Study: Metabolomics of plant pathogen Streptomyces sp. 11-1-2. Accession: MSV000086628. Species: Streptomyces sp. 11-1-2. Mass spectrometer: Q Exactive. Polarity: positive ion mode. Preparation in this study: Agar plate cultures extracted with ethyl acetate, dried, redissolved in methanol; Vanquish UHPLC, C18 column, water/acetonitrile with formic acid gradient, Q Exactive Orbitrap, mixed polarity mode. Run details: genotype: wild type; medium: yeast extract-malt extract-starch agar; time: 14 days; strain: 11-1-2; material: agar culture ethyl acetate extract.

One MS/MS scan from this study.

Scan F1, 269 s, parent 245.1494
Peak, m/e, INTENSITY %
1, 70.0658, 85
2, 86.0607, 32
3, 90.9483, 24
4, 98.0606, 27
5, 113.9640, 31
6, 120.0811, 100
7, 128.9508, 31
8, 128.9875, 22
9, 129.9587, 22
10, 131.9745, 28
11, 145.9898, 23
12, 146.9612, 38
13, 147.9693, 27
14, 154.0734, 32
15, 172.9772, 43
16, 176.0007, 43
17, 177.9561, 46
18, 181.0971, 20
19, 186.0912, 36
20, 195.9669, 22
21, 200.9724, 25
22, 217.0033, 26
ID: Low-mass fragments fit 98.0606 C5H8NO+. No confident formula. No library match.
